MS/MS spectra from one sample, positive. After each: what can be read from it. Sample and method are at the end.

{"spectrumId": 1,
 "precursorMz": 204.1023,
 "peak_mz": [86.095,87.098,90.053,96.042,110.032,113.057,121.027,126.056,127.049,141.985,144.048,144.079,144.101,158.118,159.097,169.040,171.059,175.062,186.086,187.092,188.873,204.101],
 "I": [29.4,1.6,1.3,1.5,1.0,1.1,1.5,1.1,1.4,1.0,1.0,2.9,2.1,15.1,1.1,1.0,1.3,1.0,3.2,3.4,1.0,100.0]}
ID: Ion formula probably C12H14NO2+. A better scan would help confirm this. Elutes at 0.6 min.

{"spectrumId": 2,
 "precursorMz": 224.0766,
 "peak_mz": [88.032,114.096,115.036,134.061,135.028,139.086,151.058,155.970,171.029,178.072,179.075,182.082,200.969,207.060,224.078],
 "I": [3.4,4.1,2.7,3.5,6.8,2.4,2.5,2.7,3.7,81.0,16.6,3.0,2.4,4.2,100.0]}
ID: Tentative formulas, best first: C8H18NO2S2+ (42% of fragment height). Elutes at 0.6 min.

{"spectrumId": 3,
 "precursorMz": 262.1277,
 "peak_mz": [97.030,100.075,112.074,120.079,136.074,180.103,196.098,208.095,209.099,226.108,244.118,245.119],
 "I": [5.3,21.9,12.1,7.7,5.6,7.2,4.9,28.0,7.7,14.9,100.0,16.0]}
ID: Ion formula probably C11H20NO6+. This ion alone may not settle the call. Elutes at 0.7 min.

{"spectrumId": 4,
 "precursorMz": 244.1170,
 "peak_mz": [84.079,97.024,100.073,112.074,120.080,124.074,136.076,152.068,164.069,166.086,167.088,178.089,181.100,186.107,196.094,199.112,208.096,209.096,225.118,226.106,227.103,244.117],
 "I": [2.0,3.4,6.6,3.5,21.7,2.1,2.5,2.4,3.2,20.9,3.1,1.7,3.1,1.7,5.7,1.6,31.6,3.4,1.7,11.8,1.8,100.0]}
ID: Ion formula probably C11H18NO5+. Elutes at 0.6 min.
Fragment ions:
- m/z 84.079 C5H10N+ loss of C6H8O5
- m/z 112.074 C6H10NO+ loss of C5H8O4
- m/z 120.080 C8H10N+ loss of C3H8O5
- m/z 124.074 C7H10NO+ loss of C4H8O4
- m/z 164.069 C9H10NO2+ loss of C2H8O3
- m/z 166.086 C9H12NO2+ loss of C2H6O3
- m/z 208.096 C11H14NO3+ loss of 2 H2O
- m/z 226.106 C11H16NO4+ loss of H2O
- m/z 244.117 C11H18NO5+ (precursor)

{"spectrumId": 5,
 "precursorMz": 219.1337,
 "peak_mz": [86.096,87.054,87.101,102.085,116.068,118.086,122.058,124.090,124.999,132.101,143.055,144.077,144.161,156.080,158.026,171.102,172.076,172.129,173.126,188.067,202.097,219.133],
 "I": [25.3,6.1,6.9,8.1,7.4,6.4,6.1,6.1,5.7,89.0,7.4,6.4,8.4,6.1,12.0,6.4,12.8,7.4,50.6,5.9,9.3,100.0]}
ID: Tentatively Serylleucine, CC(C)CC(NC(=O)C(N)CO)C(=O)O or a related isomer (C9H18N2O4, [M+H]+). Class: Carboxylic acids and derivatives. Elutes at 0.7 min.
Fragment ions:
- m/z 86.096 C5H12N+ loss of C4H7NO4
- m/z 87.054 C3H7N2O+ loss of C6H12O3
- m/z 118.086 C5H12NO2+ loss of C4H7NO2
- m/z 122.058 C7H8NO+ loss of C2H11NO3
- m/z 132.101 C6H14NO2+ loss of C3H5NO2
- m/z 173.126 C8H17N2O2+ loss of CH2O2
- m/z 219.133 C9H19N2O4+ (precursor)
Structure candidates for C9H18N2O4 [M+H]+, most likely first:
- Serylleucine, CC(C)CC(NC(=O)C(N)CO)C(=O)O (0.32)
- CC(C)CC(NC(=O)C(O)CN)C(=O)O (0.04)
- Ser-Ile, CCC(C)C(NC(=O)C(N)CO)C(=O)O (0.04)
- other (0.60)

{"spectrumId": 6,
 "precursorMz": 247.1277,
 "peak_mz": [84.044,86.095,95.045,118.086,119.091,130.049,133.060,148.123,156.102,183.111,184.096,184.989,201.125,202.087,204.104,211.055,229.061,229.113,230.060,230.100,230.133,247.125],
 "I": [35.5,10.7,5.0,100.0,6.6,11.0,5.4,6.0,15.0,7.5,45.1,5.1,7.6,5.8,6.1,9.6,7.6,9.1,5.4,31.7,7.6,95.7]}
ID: Tentatively gamma-glutamylvaline, CC(C)C(NC(=O)CCC(N)C(=O)O)C(=O)O (C10H18N2O5, [M+H]+). Class: Carboxylic acids and derivatives. Elutes at 0.6 min.
Fragment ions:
- m/z 84.044 C4H6NO+ loss of C6H13NO4
- m/z 86.095 C5H12N+ loss of C5H7NO5
- m/z 118.086 C5H12NO2+ loss of C5H7NO3
- m/z 130.049 C5H8NO3+ loss of C5H11NO2
- m/z 133.060 C4H9N2O3+ loss of C6H10O2
- m/z 183.111 C9H15N2O2+ loss of CH2O2 + H2O
- m/z 184.096 C9H14NO3+ loss of CH5NO2
- m/z 230.100 C10H16NO5+ loss of NH3
- m/z 247.125 C10H19N2O5+ (precursor)
Structure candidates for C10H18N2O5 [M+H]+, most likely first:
- gamma-glutamylvaline, CC(C)C(NC(=O)CCC(N)C(=O)O)C(=O)O (0.68)
- 2-amino-5-[[(1S)-1-carboxybutyl]amino]-5-oxopentanoic acid, CCCC(NC(=O)CCC(N)C(=O)O)C(=O)O (0.08)
- other (0.24)

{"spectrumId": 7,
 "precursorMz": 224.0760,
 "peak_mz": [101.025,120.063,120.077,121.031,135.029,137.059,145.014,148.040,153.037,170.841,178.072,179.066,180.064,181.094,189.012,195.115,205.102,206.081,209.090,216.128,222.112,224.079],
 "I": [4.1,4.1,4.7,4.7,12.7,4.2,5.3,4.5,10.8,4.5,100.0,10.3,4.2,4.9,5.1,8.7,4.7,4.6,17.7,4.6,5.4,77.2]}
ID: No confident match or formula. Elutes at 0.5 min.

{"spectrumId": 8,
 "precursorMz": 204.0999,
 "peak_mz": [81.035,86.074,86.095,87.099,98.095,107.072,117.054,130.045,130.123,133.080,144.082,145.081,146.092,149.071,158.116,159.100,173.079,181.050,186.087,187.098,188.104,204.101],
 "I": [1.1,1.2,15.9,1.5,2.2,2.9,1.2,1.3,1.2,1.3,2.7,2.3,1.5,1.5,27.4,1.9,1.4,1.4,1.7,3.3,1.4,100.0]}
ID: Ion formula probably C12H14NO2+. A better scan would help confirm this. Elutes at 0.6 min.

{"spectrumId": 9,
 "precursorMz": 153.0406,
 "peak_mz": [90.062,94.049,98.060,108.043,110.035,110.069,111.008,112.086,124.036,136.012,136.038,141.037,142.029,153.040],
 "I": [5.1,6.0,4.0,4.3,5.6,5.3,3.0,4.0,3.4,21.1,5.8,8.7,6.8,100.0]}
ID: Ion C5H5N4O2+, likely [M+H]+ of C5H4N4O2; structure open. Elutes at 0.6 min.

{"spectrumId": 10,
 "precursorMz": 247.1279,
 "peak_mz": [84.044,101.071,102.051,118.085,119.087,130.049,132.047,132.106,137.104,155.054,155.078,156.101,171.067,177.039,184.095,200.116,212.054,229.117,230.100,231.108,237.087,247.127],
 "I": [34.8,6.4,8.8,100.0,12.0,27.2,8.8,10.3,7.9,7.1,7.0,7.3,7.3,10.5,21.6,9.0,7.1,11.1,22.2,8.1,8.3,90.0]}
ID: Ion C10H19N2O5+, likely [M+H]+ of C10H18N2O5; structure open. Class: Carboxylic acids and derivatives. Elutes at 0.6 min.
Fragment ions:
- m/z 84.044 C4H6NO+ loss of C6H13NO4
- m/z 101.071 C4H9N2O+ loss of C6H10O4
- m/z 118.085 C5H12NO2+ loss of C5H7NO3
- m/z 130.049 C5H8NO3+ loss of C5H11NO2
- m/z 156.101 C8H14NO2+ loss of C2H5NO3
- m/z 184.095 C9H14NO3+ loss of CH5NO2
- m/z 229.117 C10H17N2O4+ loss of H2O
- m/z 230.100 C10H16NO5+ loss of NH3
- m/z 247.127 C10H19N2O5+ (precursor)
Structure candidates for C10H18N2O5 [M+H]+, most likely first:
- 2-amino-5-[[(1S)-1-carboxybutyl]amino]-5-oxopentanoic acid, CCCC(NC(=O)CCC(N)C(=O)O)C(=O)O (0.21)
- gamma-glutamylvaline, CC(C)C(NC(=O)CCC(N)C(=O)O)C(=O)O (0.20)
- other (0.59)

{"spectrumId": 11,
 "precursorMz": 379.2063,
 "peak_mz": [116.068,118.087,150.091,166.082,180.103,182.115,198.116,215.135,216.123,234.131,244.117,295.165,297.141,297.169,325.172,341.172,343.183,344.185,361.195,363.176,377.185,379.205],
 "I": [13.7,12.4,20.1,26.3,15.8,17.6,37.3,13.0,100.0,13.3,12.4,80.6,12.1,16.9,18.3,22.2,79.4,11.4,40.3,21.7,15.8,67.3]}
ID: Tentative formulas, best first: C16H31N2O8+ (71% of fragment height). The first would be C16H30N2O8 as [M+H]+. Under C16H31N2O8+: peaks explained: 363.176 C15H27N2O8+, 361.195 C16H29N2O7+, 343.183 C16H27N2O6+, 325.172 C16H25N2O5+, 297.141 C14H21N2O5+, 295.165 C15H23N2O4+, 244.117 C11H18NO5+, 234.131 C10H20NO5+, 216.123 C10H18NO4+, 182.115 C10H16NO2+, 150.091 C9H12NO+. Losses from the precursor: H2O to 361.195, 2 H2O to 343.183, 3 H2O to 325.172. Elutes at 0.7 min.

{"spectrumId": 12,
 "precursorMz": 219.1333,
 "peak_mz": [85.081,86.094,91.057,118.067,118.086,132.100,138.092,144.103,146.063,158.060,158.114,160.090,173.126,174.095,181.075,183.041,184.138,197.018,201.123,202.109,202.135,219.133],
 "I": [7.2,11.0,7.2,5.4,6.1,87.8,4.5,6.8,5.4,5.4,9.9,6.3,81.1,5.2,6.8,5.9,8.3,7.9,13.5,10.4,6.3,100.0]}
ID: The ion is C9H19N2O4+. A better scan would help confirm this. Elutes at 0.7 min.

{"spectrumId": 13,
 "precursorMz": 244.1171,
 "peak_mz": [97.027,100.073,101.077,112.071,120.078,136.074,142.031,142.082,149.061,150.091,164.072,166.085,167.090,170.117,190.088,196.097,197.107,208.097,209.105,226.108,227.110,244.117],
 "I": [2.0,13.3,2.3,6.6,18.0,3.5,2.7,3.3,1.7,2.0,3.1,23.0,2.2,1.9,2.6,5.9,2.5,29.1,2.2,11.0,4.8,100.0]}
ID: Ion formula probably C11H18NO5+. A better scan would help confirm this. Elutes at 0.6 min.

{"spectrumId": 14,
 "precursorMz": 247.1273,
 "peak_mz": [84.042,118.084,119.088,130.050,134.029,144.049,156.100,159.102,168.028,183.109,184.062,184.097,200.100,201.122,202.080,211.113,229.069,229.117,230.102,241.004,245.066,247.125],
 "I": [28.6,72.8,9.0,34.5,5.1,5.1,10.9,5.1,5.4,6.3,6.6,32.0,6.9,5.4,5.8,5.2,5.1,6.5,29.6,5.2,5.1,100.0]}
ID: The ion is C10H19N2O5+. A better scan would help confirm this. Elutes at 0.6 min.

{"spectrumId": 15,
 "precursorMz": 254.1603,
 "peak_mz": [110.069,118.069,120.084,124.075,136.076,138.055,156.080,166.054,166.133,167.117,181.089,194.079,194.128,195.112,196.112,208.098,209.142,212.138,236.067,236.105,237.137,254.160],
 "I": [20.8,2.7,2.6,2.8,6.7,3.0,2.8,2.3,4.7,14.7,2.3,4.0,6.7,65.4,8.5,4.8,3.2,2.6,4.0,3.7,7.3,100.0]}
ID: Ion C11H20N5O2+, likely [M+H]+ of C11H19N5O2; structure open. Class: Carboxylic acids and derivatives. A better scan would help confirm this. Elutes at 0.5 min.
Fragment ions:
- m/z 124.075 C7H10NO+ loss of C4H10N4O
- m/z 138.055 C7H8NO2+ loss of C4H12N4
- m/z 166.133 C9H16N3+ loss of C2H4N2O2
- m/z 167.117 C9H15N2O+ loss of C2H5N3O
- m/z 194.128 C10H16N3O+ loss of CH4N2O
- m/z 195.112 C10H15N2O2+ loss of CH5N3
- m/z 254.160 C11H20N5O2+ (precursor)
Structure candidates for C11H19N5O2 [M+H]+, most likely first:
- Verpacamide A, NC(N)=NCCCC1NC(=O)C2CCCN2C1=O (0.41)
- other (0.59)

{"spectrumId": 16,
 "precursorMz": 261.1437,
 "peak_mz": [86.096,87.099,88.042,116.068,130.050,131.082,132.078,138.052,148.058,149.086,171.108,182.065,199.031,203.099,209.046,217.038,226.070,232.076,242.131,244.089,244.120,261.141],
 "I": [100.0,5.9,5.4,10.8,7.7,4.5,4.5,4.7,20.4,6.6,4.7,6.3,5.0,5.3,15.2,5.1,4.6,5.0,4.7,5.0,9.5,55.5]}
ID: Tentatively Leu-Glu, CC(C)CC(N)C(=O)NC(CCC(=O)O)C(=O)O or a related isomer (C11H20N2O5, [M+H]+). Class: Carboxylic acids and derivatives. Elutes at 0.5 min.
Fragment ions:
- m/z 86.096 C5H12N+ loss of C6H9NO5
- m/z 261.141 C11H21N2O5+ (precursor)

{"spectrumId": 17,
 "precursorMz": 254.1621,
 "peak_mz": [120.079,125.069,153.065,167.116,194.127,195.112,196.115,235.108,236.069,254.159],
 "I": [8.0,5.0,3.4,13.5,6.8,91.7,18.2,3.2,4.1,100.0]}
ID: Tentatively Verpacamide A, NC(N)=NCCCC1NC(=O)C2CCCN2C1=O or a related isomer (C11H19N5O2, [M+H]+). Class: Carboxylic acids and derivatives. Elutes at 0.6 min.
Fragment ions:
- m/z 120.079 C8H10N+ loss of C3H10N4O2
- m/z 194.127 C10H16N3O+ loss of CH4N2O
- m/z 195.112 C10H15N2O2+ loss of CH5N3
- m/z 254.159 C11H20N5O2+ (precursor)
Structure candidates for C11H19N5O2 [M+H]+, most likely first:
- Verpacamide A, NC(N)=NCCCC1NC(=O)C2CCCN2C1=O (0.64)
- other (0.36)

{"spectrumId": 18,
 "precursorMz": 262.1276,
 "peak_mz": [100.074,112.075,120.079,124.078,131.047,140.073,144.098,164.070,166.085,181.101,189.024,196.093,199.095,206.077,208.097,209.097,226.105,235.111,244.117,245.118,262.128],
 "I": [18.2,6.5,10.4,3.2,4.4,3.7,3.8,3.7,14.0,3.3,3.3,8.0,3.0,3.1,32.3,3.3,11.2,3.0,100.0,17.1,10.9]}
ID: Ion formula probably C11H20NO6+. This ion alone may not settle the call. Elutes at 0.6 min.
Fragment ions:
- m/z 112.075 C6H10NO+ loss of C5H10O5
- m/z 131.047 C9H7O+ loss of C2H13NO5
- m/z 166.085 C9H12NO2+ loss of C2H8O4
- m/z 226.105 C11H16NO4+ loss of 2 H2O
- m/z 244.117 C11H18NO5+ loss of H2O
- m/z 262.128 C11H20NO6+ (precursor)

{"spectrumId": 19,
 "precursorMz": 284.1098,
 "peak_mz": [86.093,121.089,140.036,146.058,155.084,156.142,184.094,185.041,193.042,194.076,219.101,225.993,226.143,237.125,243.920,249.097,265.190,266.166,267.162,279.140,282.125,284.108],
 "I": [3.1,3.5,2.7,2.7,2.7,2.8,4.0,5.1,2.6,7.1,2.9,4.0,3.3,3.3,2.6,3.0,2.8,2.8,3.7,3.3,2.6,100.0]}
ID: The ion is C11H19NNaO6+. This ion alone may not settle the call. Elutes at 0.7 min.

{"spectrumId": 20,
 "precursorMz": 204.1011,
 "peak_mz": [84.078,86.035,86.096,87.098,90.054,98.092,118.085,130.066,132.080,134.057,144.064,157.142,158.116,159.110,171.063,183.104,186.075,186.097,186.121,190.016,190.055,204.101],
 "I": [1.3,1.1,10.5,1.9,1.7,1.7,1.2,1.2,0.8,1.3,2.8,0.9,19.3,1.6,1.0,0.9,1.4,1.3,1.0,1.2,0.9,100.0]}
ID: Ion formula probably C12H14NO2+. A better scan would help confirm this. Elutes at 0.6 min.

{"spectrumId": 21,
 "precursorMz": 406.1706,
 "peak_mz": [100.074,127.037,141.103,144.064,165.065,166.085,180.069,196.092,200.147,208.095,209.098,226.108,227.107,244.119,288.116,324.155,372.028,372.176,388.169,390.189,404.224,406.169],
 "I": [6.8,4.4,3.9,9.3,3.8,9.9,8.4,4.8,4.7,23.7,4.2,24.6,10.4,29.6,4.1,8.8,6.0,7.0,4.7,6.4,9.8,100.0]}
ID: Ion formula probably C17H28NO10+. Elutes at 0.7 min.

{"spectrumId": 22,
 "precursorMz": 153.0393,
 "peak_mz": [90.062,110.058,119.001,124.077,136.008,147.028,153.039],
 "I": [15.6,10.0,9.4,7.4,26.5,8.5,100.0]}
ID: The ion is C5H5N4O2+. A better scan would help confirm this. Elutes at 0.5 min.

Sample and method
Source: Homo sapiens
Instrument: maXis impact HD
Study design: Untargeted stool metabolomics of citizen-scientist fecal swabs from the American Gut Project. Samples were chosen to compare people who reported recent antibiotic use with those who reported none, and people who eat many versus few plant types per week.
Extract: 90% ethanol-water
Method: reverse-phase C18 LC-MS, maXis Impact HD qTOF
Material: stool (fecal swab)
Data set: American Gut Phase 1 - Metabolomics
Tags: human, stool, fecal, metabolome
